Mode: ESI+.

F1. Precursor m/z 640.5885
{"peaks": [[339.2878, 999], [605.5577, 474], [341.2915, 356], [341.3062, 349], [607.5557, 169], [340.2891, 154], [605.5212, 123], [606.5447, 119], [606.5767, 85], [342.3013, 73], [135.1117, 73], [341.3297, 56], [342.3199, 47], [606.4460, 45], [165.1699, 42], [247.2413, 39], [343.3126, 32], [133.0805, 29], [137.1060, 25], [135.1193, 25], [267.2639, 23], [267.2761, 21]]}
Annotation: Precursor loses H2O + NH3 to 605.5577. Ion formula C39H78NO5+; adduct and structure open. A better scan would help confirm this. It comes off at 6.1 min. CE 20.

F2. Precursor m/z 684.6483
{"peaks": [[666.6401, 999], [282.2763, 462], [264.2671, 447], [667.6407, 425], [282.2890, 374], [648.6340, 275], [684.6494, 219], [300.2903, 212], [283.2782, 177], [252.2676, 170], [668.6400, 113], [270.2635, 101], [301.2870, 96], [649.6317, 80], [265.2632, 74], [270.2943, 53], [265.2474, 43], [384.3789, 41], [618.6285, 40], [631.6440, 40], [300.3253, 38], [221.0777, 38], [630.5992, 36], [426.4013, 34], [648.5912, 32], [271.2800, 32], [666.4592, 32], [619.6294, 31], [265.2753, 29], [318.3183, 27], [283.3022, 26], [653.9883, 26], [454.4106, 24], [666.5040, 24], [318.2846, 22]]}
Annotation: Precursor loses 2 H2O to 648.6340. Ion formula C42H86NO5+; adduct and structure open. A better scan would help confirm this. It comes off at 6.1 min. CE 20.

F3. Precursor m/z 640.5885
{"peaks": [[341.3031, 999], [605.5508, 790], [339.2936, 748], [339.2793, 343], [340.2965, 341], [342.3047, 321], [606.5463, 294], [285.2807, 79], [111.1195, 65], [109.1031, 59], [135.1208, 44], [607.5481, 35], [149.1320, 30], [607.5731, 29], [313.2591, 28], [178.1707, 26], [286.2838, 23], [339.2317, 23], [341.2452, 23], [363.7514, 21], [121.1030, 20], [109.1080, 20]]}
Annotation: Ion formula C39H78NO5+; adduct and structure open. A better scan would help confirm this. (p = 0.98). It comes off at 6.1 min. CE 20.

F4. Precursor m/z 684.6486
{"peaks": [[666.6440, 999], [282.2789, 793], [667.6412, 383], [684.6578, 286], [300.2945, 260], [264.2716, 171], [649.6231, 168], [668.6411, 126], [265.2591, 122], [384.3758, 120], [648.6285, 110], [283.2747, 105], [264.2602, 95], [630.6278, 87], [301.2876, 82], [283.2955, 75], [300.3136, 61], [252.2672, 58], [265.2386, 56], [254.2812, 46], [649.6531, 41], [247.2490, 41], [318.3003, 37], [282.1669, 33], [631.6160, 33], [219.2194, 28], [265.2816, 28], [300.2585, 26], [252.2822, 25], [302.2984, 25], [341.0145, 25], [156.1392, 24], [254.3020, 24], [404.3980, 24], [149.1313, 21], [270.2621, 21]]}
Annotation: Precursor loses H2O to 666.6440. Ion formula C42H86NO5+; adduct and structure open. A better scan would help confirm this. It comes off at 6.1 min. CE 20.

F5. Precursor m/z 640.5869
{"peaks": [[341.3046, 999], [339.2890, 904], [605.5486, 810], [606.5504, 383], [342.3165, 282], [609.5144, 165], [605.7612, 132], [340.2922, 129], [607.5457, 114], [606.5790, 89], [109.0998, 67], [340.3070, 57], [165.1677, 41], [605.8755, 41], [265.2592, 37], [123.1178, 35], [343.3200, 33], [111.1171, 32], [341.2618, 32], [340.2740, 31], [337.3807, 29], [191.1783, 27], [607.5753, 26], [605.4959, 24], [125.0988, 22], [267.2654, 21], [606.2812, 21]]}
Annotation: Ion formula C39H78NO5+; adduct and structure open. A better scan would help confirm this. It comes off at 6.1 min. CE 20.

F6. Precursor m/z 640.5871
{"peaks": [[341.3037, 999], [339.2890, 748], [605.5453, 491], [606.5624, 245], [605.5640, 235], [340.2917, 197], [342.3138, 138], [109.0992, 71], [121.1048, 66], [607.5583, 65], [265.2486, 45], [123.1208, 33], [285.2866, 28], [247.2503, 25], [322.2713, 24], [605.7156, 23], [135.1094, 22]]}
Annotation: Ion formula C39H78NO5+; adduct and structure open. A better scan would help confirm this. It comes off at 6.1 min. CE 20.

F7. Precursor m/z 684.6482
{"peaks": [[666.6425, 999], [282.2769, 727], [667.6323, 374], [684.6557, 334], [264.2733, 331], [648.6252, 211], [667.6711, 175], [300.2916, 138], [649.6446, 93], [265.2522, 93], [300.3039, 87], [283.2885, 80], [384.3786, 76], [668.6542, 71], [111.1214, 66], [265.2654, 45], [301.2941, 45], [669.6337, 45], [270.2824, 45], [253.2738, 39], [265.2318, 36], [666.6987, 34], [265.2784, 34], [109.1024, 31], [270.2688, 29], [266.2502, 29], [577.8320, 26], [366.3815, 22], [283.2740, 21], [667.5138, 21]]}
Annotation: Precursor loses H2O to 666.6425. Ion formula C42H86NO5+; adduct and structure open. A better scan would help confirm this. It comes off at 6.1 min. CE 20.

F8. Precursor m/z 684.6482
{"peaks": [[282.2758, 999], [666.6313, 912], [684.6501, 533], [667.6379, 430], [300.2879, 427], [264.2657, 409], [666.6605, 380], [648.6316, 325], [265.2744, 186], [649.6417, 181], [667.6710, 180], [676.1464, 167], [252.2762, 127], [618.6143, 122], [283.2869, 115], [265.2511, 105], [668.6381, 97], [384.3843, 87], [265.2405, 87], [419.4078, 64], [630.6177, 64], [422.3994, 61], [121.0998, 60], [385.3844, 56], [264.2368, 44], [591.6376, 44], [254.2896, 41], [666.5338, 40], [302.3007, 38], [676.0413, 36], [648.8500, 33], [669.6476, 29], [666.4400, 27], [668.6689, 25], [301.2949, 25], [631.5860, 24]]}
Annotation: Precursor loses 2 H2O to 648.6316. Assigned ions: 648.6316 C42H82NO3+, 384.3843 C24H50NO2+. Ion formula C42H86NO5+; adduct and structure open. It comes off at 6.1 min. CE 20.

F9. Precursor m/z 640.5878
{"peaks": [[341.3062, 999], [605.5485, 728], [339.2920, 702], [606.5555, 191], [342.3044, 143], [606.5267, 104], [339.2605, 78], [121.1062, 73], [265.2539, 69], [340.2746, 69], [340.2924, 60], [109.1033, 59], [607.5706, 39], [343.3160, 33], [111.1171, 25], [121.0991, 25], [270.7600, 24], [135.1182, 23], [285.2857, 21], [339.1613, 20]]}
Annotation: Tentative composition C39H78NO5+. It comes off at 6.1 min. CE 20.

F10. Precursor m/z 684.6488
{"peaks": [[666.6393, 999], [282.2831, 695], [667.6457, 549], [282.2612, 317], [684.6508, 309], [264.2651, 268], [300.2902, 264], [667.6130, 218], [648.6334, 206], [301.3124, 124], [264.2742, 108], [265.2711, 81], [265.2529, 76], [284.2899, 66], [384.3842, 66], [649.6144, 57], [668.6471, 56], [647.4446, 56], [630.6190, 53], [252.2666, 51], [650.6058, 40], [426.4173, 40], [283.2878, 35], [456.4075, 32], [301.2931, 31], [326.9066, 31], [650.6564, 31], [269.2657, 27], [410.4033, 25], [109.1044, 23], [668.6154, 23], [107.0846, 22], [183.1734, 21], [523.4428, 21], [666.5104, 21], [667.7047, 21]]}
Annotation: Precursor loses 2 H2O to 648.6334. Ion formula C42H86NO5+; adduct and structure open. A better scan would help confirm this. It comes off at 6.1 min. CE 20.

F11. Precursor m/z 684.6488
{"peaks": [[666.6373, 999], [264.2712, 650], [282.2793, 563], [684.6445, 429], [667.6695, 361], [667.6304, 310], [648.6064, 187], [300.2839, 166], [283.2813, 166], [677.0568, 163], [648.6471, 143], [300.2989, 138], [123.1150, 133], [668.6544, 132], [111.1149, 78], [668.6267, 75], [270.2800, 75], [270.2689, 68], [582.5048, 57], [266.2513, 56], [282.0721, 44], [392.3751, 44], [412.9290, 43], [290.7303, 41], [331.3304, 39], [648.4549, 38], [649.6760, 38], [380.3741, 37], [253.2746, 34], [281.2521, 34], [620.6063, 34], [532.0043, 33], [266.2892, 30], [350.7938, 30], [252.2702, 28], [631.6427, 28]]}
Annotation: Precursor loses NH3 to 667.6304. Fragments: 668.6267 C41H82NO5+, 667.6304 C42H83O5+, 282.2793 C18H36NO+, 264.2712 C18H34N+. Ion formula C42H86NO5+; adduct and structure open. It comes off at 6.1 min. CE 20.

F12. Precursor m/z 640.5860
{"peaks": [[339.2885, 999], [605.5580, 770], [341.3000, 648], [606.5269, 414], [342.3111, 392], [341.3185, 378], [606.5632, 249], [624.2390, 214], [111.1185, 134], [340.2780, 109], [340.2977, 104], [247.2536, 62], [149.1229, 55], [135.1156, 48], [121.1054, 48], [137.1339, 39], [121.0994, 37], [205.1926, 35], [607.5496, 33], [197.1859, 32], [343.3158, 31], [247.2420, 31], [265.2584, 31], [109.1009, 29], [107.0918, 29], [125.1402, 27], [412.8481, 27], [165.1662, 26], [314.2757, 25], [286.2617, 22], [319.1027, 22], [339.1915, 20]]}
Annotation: Ion formula C39H78NO5+; adduct and structure open. A better scan would help confirm this. It comes off at 6.1 min. CE 20.

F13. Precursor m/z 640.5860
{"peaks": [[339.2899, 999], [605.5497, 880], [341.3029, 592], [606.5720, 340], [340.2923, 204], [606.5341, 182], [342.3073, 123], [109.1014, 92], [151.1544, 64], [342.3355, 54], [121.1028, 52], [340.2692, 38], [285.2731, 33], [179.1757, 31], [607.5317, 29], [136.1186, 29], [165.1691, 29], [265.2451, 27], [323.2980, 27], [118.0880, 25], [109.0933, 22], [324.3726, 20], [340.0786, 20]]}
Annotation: Ion formula C39H78NO5+; adduct and structure open. A better scan would help confirm this. It comes off at 6.1 min. CE 20.

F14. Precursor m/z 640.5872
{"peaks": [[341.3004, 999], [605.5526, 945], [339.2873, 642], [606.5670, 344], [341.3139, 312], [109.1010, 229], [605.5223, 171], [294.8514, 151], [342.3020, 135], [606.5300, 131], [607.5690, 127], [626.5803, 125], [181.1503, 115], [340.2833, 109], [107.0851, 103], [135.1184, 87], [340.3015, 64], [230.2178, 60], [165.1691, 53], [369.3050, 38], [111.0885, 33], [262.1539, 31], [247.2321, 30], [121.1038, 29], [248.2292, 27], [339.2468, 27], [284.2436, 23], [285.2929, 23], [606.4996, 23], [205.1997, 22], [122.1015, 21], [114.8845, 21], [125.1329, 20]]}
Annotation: Precursor loses H2O + NH3 to 605.5526. Ion formula C39H78NO5+; adduct and structure open. A better scan would help confirm this. It comes off at 6.1 min. CE 20.

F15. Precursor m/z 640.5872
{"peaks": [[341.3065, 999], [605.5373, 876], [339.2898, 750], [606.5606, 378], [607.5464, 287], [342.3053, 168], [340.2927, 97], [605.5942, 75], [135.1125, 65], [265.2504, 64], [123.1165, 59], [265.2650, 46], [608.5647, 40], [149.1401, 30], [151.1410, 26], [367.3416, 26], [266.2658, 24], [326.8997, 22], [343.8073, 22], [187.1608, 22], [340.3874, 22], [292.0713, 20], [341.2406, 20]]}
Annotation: Ion C39H78NO5+, likely [M+NH4]+ of C39H74O5; structure open. Class: Glycerolipids. A better scan would help confirm this. (p = 0.91). It comes off at 6.1 min. CE 20.

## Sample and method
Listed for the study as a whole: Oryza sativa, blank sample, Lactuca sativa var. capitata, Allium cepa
Acquired on: Waters Xevo G2 Q-Tof
Sample metadata: bio material: MAFF:JP248317; biomaterial provider: NARO Genebank; tissue: caryopsis
Study: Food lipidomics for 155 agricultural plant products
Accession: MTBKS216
